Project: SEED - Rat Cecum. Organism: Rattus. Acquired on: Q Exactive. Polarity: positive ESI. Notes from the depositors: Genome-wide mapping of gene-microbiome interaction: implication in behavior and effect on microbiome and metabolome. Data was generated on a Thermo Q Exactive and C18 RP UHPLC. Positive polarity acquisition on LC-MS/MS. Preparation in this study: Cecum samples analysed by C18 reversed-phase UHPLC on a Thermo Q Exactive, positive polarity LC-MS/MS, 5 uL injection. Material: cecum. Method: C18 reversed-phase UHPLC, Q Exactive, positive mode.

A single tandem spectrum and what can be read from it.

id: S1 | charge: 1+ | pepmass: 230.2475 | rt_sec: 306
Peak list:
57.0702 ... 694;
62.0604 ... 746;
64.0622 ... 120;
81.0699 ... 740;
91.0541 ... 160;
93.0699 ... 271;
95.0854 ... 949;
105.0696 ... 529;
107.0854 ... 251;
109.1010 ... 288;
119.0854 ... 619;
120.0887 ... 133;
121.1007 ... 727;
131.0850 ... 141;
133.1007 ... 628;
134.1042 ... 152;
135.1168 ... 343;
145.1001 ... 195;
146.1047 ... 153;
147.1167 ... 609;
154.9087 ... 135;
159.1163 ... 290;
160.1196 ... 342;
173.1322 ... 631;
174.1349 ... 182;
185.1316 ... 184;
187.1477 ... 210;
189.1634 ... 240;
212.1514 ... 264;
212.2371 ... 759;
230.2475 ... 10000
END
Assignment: Ion C14H32NO+, likely [M+H]+ of C14H31NO; structure open.
